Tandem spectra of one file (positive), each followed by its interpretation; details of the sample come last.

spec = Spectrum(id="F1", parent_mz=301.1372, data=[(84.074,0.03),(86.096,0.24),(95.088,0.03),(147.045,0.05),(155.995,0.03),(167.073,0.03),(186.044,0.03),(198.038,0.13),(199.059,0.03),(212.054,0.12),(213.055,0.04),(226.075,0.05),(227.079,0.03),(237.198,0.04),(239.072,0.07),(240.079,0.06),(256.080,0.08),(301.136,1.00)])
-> Ion C17H21N2OS+, likely [M+H]+ of C17H20N2OS; structure open. Likely class: Benzothiazines. Observed at 164 s.
Annotated peaks: m/z 301.136 precursor; m/z 256.080 C15H14NOS+ (C2H7N lost); m/z 212.054 C13H10NS+ (C4H11NO lost); m/z 199.059 C13H11S+ (C4H10N2O lost); m/z 198.038 C12H8NS+ (C5H13NO lost); m/z 167.073 C12H9N+•; m/z 86.096 C5H12N+
Ranked candidates for C17H20N2OS [M+H]+: Promethazine sulfoxide, CC(CN1c2ccccc2S(=O)c2ccccc21)N(C)C (0.37); promazine sulfoxide, CN(C)CCCN1c2ccccc2S(=O)c2ccccc21 (0.20); not listed (0.43)

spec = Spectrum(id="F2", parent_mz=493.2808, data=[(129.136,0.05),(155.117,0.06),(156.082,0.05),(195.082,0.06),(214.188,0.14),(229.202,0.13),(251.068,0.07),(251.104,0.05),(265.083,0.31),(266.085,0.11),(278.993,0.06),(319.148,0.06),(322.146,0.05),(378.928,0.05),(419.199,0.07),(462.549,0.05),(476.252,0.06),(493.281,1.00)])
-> [M+H]+ of C28H36N4O4; a weak lead is O=C1C2c3cc(ccc3OC2c2ccc(O)cc2)C2CC(O)=NCCCN1CCCCNCCCN2 or something close to it. A better scan would help confirm this. Observed at 146 s.
Annotated peaks: m/z 493.281 precursor; m/z 476.252 C28H34N3O4+ (NH3 lost); m/z 419.199 C25H27N2O4+ (C3H10N2 lost); m/z 322.146 C20H20NO3+ (C8H17N3O lost); m/z 319.148 C25H19+ (C3H18N4O4 lost); m/z 265.083 C15H11N3O2+•; m/z 251.104 C12H15N2O4+; m/z 251.068 C14H9N3O2+•; m/z 229.202 C11H25N4O+; m/z 156.082 C11H10N+; m/z 155.117 C8H15N2O+
Ranked candidates for C28H36N4O4 [M+H]+: O=C1C2c3cc(ccc3OC2c2ccc(O)cc2)C2CC(O)=NCCCN1CCCCNCCCN2 (0.34); O=C1CC2NCCCNCCCCN(CCCN1)C(=O)C1c3c(cccc32)OC1c1ccc(O)cc1 (0.10); O=C1CC2NCCCNCCCCN(CCCN1)C(=O)C=Cc1ccc(O)c(c1)Oc1ccc2cc1 (0.05); not listed (0.51)

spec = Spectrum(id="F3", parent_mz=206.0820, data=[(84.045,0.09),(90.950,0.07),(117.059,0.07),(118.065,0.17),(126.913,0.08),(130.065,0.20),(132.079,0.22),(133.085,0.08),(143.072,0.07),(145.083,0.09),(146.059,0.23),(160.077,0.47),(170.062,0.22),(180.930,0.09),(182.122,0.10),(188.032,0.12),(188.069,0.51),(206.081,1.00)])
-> Ion formula C11H12NO3+; adduct and structure open. A better scan would help confirm this. Observed at 152 s.

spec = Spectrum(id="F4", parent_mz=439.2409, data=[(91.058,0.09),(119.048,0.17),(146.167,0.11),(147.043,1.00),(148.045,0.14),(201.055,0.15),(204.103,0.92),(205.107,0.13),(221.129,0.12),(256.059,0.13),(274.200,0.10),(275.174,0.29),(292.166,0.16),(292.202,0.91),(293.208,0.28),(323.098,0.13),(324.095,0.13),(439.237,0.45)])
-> Small ions: 146.167 C7H20N3+. No formula scored well. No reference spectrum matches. Observed at 164 s.

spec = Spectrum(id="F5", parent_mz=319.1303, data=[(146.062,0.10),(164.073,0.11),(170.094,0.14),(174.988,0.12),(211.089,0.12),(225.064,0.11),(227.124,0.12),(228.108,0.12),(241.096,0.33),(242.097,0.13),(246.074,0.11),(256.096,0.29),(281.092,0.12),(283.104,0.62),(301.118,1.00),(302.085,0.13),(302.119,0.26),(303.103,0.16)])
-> Ion formula C16H19N2O5+; adduct and structure open. A better scan would help confirm this. Observed at 172 s.

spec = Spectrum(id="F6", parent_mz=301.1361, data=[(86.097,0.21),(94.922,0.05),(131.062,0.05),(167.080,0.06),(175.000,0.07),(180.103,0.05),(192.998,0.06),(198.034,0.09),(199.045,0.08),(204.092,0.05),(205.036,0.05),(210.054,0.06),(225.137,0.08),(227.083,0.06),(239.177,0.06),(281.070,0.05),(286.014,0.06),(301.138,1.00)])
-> Ion formula C17H21N2OS+; adduct and structure open. A better scan would help confirm this. Observed at 163 s.

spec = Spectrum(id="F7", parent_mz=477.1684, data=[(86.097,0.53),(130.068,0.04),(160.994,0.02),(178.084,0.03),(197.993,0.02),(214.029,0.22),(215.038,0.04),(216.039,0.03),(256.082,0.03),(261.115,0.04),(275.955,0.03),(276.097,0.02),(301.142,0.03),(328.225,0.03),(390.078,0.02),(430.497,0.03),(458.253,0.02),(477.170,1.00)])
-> Small ions: 86.097 C5H12N+. Often a marker: 86.097 (leucine or isoleucine immonium); isomers are possible. No formula scored well. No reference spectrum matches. Observed at 155 s.

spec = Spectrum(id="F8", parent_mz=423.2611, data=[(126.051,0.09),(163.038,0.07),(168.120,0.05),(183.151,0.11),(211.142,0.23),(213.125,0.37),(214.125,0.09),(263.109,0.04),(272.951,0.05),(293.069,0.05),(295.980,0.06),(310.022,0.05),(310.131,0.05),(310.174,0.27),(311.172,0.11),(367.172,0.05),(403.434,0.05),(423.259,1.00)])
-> Tentative composition C21H35N4O5+. Observed at 113 s.
Annotated peaks: m/z 423.259 precursor; m/z 311.172 C14H23N4O4+ (C7H12O lost); m/z 213.125 C10H17N2O3+; m/z 211.142 C6H19N4O4+; m/z 183.151 C10H19N2O+
Ranked candidates for C21H34N4O5 [M+H]+: CCC(C)C(N)C(=O)N1CCCC1C(=O)N1CCCC1C(=O)N1CCCC1C(=O)O (in silico) (0.06); CC(C)CC(N)C(=O)N1CCCC1C(=O)N1CCCC1C(=O)N1CCCC1C(=O)O (in silico) (0.04); not listed (0.90)

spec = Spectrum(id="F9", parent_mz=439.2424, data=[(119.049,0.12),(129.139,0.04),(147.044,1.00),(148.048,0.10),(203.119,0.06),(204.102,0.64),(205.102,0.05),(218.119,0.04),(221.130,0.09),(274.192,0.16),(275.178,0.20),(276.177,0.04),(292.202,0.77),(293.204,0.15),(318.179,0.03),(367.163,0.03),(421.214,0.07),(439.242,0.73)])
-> [M+H]+ of C25H31N3O4; probably Dicoumaroyl Spermidine, O=C(C=Cc1ccc(O)cc1)NCCCCNCCCNC(=O)C=Cc1ccc(O)cc1 or a near isomer. What was isolated is the M+1 isotope of that ion. Observed at 168 s.

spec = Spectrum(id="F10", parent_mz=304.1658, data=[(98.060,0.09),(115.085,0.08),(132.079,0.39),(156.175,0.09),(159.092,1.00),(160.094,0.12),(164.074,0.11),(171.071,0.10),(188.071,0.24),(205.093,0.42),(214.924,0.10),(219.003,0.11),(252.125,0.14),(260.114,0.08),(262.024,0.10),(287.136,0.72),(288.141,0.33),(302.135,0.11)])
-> Ion C16H22N3O3+, likely [M+H]+ of C16H21N3O3; structure open. Observed at 130 s.

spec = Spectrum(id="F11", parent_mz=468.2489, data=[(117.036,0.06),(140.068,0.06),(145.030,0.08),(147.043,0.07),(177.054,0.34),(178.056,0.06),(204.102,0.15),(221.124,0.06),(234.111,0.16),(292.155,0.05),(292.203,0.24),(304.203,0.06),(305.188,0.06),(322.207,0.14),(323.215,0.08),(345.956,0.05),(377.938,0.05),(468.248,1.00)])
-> Ion formula C26H34N3O5+; adduct and structure open. A better scan would help confirm this. Observed at 171 s.

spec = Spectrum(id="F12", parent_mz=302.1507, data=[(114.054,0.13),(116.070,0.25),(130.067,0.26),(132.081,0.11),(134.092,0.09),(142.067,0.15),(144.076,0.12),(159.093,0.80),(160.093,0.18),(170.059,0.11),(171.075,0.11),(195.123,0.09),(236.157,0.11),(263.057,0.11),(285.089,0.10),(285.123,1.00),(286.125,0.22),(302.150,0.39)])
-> [M+H]+ of C16H19N3O3; a weak lead is trp-pro, NC(Cc1c[nH]c2ccccc12)C(=O)N1CCCC1C(=O)O or something close to it. Likely class: Carboxylic acids and derivatives. Observed at 139 s.
Annotated peaks: m/z 302.150 precursor; m/z 285.123 C16H17N2O3+ (NH3 lost); m/z 171.075 C7H11N2O3+ (C9H9N lost); m/z 159.093 C10H11N2+ (C6H9NO3 lost); m/z 144.076 C5H10N3O2+ (C11H10O lost); m/z 134.092 C4H12N3O2+ (C12H8O lost); m/z 132.081 C9H10N+ (C7H10N2O3 lost); m/z 116.070 C5H10NO2+ (C11H10N2O lost)
Ranked candidates for C16H19N3O3 [M+H]+: trp-pro, NC(Cc1c[nH]c2ccccc12)C(=O)N1CCCC1C(=O)O (0.53); NC(Cc1cc2ccccc2[nH]1)C(=O)N1CCCC1C(=O)O (0.07); COC(=O)C1(NC(=O)C(N)Cc2c[nH]c3ccccc23)CC1 (0.05); not listed (0.35)

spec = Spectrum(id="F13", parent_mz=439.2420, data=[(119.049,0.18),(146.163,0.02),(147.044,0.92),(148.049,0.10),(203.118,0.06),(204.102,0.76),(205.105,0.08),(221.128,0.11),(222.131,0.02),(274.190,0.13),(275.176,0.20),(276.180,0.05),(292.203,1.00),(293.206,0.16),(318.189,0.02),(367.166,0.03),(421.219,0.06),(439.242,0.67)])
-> [M+H]+ of C25H31N3O4; probably Dicoumaroyl Spermidine, O=C(C=Cc1ccc(O)cc1)NCCCCNCCCNC(=O)C=Cc1ccc(O)cc1 or a near isomer. What was isolated is the M+1 isotope of that ion. Observed at 167 s.

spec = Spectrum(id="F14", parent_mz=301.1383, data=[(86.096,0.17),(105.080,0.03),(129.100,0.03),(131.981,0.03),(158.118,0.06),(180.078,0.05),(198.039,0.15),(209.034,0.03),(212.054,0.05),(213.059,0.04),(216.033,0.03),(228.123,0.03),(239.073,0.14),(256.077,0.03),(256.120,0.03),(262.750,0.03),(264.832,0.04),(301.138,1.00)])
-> Tentative composition C17H21N2OS+. Observed at 165 s.

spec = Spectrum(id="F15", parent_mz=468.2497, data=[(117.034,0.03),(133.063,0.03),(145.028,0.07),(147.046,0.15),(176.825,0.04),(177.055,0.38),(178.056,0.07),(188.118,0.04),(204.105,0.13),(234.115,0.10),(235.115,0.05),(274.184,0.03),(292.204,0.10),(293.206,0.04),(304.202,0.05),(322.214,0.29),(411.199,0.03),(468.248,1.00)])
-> Ion C26H34N3O5+, likely [M+H]+ of C26H33N3O5; structure open. Observed at 171 s.
Annotated peaks: m/z 468.248 precursor; m/z 322.214 C17H28N3O3+ (C9H6O2 lost); m/z 304.202 C17H26N3O2+ (C9H8O3 lost); m/z 234.115 C16H14N2+•; m/z 188.118 C11H14N3+; m/z 177.055 C10H9O3+; m/z 145.028 C9H5O2+; m/z 117.034 C8H5O+
Ranked candidates for C26H33N3O5 [M+H]+: COc1cc(C=CC(=O)NCCCN(CCCCN)C(=O)C=Cc2ccc(O)cc2)ccc1O (0.10); COc1cc(C=CC(=O)N(CCCCN)CCCNC(=O)C=Cc2ccc(O)cc2)ccc1O (0.09); COc1cc(C=CC(=O)NCCCCN(CCCN)C(=O)C=Cc2ccc(O)cc2)ccc1O (0.08); COc1cc(C=CC(=O)NCCCCNCCCNC(=O)C=Cc2ccc(O)cc2)ccc1O (0.07); not listed (0.66)

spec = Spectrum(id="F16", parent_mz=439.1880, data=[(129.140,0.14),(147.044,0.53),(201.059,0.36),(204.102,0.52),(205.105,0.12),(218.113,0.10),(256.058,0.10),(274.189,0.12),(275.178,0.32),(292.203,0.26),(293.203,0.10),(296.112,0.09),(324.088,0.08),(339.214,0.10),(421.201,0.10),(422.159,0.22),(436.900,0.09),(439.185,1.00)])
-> Tentative composition C24H27N2O6+. A better scan would help confirm this. Observed at 165 s.

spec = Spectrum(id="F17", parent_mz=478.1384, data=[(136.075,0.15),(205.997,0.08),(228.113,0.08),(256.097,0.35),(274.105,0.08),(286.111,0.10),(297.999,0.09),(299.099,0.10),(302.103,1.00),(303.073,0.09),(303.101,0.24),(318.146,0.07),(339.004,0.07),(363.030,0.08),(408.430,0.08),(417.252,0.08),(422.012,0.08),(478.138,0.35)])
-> Tentative composition C22H24NO11+. A better scan would help confirm this. Observed at 175 s.
Annotated peaks: m/z 478.138 precursor; m/z 303.101 C20H15O3+ (C2H9NO8 lost); m/z 303.073 C12H15O9+ (C10H9NO2 lost); m/z 302.103 C16H16NO5+ (C6H8O6 lost); m/z 256.097 C15H14NO3+; m/z 136.075 C8H10NO+

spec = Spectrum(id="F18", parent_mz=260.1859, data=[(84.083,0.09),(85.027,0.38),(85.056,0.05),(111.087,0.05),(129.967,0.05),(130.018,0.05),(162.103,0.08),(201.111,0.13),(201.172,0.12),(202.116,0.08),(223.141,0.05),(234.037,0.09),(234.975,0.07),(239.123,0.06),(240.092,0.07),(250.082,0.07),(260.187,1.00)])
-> Tentative composition C13H26NO4+. Observed at 157 s.

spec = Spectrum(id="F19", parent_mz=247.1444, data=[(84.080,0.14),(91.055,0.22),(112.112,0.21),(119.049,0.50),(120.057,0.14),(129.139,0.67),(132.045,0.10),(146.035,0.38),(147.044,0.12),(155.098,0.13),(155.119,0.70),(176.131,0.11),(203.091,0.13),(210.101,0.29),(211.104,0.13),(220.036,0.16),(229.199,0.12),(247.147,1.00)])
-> Tentative formulas, best first: C14H19N2O2+, score 0.64. Assuming C14H19N2O2+: fragment formulas: 155.119 C8H15N2O+, 147.044 C9H7O2+, 132.045 C8H6NO+, 119.049 C8H7O+, 112.112 C7H14N+, 91.055 C7H7+, 84.080 C5H10N+. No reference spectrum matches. Observed at 148 s.

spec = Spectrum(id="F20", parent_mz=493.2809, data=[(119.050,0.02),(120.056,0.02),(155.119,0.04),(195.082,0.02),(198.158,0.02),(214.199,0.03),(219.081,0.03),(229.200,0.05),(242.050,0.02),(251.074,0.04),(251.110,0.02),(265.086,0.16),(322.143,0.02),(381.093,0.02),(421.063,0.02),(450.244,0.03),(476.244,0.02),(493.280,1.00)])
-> [M+H]+ of C28H36N4O4; a weak lead is O=C1C2c3cc(ccc3OC2c2ccc(O)cc2)C2CC(O)=NCCCN1CCCCNCCCN2 or something close to it. A better scan would help confirm this. Observed at 146 s.
Annotated peaks: m/z 493.280 precursor; m/z 265.086 C17H13O3+; m/z 219.081 C16H11O+; m/z 155.119 C8H15N2O+; m/z 120.056 C6H6N3+; m/z 119.050 C8H7O+
Ranked candidates for C28H36N4O4 [M+H]+: O=C1C2c3cc(ccc3OC2c2ccc(O)cc2)C2CC(O)=NCCCN1CCCCNCCCN2 (0.38); O=C1CC2NCCCNCCCCN(CCCN1)C(=O)C1c3c(cccc32)OC1c1ccc(O)cc1 (0.11); O=C1CC2NCCCNCCCCN(CCCN1)C(=O)C=Cc1ccc(O)c(c1)Oc1ccc2cc1 (0.05); not listed (0.46)

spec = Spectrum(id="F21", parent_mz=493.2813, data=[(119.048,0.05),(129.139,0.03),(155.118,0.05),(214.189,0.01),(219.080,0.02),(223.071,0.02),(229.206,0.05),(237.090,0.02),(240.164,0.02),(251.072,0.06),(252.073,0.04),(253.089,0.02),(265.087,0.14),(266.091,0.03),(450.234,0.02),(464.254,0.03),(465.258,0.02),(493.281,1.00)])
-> [M+H]+ of C28H36N4O4; a weak lead is O=C1CC2NCCCNCCCCN(CCCN1)C(=O)C1c3c(cccc32)OC1c1ccc(O)cc1 or something close to it. Observed at 147 s.
Annotated peaks: m/z 493.281 precursor; m/z 464.254 C27H34N3O4+ (CH3N lost); m/z 265.087 C17H13O3+; m/z 253.089 C19H11N+•; m/z 251.072 C16H11O3+; m/z 223.071 C10H11N2O4+; m/z 219.080 C16H11O+; m/z 155.118 C8H15N2O+; m/z 129.139 C7H17N2+; m/z 119.048 C8H7O+
Ranked candidates for C28H36N4O4 [M+H]+: O=C1C2c3cc(ccc3OC2c2ccc(O)cc2)C2CC(O)=NCCCN1CCCCNCCCN2 (0.27); O=C1CC2NCCCNCCCCN(CCCN1)C(=O)C=Cc1ccc(O)c(c1)Oc1ccc2cc1 (0.15); O=C1CC2NCCCNCCCCN(CCCN1)C(=O)C1c3c(cccc32)OC1c1ccc(O)cc1 (0.14); not listed (0.44)

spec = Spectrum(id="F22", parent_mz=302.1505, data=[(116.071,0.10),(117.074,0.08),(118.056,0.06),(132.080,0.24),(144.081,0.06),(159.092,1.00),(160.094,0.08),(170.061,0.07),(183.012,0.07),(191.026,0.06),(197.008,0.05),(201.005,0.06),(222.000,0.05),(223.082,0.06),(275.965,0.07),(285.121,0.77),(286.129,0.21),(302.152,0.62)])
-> [M+H]+ of C16H19N3O3; a weak lead is trp-pro, NC(Cc1c[nH]c2ccccc12)C(=O)N1CCCC1C(=O)O or something close to it. Likely class: Carboxylic acids and derivatives. Observed at 141 s.
Annotated peaks: m/z 302.152 precursor; m/z 170.061 C11H8NO+ (C5H12N2O2 lost); m/z 159.092 C10H11N2+ (C6H9NO3 lost); m/z 144.081 C10H10N+ (C6H10N2O3 lost); m/z 132.080 C9H10N+ (C7H10N2O3 lost); m/z 116.071 C5H10NO2+ (C11H10N2O lost)
Ranked candidates for C16H19N3O3 [M+H]+: trp-pro, NC(Cc1c[nH]c2ccccc12)C(=O)N1CCCC1C(=O)O (0.53); NC(Cc1cc2ccccc2[nH]1)C(=O)N1CCCC1C(=O)O (0.07); not listed (0.40)

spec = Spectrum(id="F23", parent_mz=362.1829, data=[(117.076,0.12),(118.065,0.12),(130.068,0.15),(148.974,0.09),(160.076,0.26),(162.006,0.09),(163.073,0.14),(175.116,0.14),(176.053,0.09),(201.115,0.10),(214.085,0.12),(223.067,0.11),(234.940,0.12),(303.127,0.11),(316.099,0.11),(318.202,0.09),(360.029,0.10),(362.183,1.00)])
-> Small ions: 118.065 C8H8N+. No formula scored well. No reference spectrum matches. Observed at 119 s.

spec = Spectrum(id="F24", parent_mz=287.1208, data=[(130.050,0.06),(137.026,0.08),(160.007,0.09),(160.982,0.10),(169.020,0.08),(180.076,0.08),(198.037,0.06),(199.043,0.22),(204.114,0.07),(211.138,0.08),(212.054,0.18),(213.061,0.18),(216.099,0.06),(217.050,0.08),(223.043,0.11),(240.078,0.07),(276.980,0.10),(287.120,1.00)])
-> Small ions: 130.050 C5H8NO3+. No formula scored well. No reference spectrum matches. Observed at 163 s.

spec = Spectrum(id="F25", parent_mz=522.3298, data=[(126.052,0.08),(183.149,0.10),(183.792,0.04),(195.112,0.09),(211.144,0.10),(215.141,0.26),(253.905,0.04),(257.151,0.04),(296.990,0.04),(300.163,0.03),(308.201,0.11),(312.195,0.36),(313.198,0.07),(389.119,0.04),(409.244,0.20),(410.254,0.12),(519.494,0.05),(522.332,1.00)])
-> Ion C26H44N5O6+, likely [M+H]+ of C26H43N5O6; structure open. Likely class: Polypeptides. A better scan would help confirm this. Observed at 147 s.
Annotated peaks: m/z 522.332 precursor; m/z 409.244 C20H33N4O5+ (C6H11NO lost); m/z 312.195 C20H26NO2+; m/z 308.201 C18H28O4+•; m/z 257.151 C12H21N2O4+; m/z 215.141 C13H17N3+•; m/z 211.144 C11H19N2O2+; m/z 183.149 C10H19N2O+
Ranked candidates for C26H43N5O6 [M+H]+: CCC(C)C(N)C(=O)N1CCCC1C(=O)N1CCCC1C(=O)N1CCCC1C(=O)NC(C(=O)O)C(C)C (in silico) (0.08); CC(C)CC(N)C(=O)N1CCCC1C(=O)N1CCCC1C(=O)N1CCCC1C(=O)NC(C(=O)O)C(C)C (in silico) (0.07); not listed (0.85)

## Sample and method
Source: Homo sapiens
Mass spectrometer: impact
Study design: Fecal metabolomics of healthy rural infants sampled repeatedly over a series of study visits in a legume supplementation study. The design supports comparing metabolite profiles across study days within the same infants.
Preparation in this study: Dry fecal swabs extracted with ethanol-water (9:1), internal standards sulfamethizole and sulfachloropyridazine; C18 reverse-phase UHPLC, Bruker Maxis Impact HD, ESI positive LC-MS/MS.
Extract: ethanol-water (9:1)
Material: feces
Time: day 24
Method: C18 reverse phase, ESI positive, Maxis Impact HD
Clinical group: healthy
Data set: Malawi Legume Study
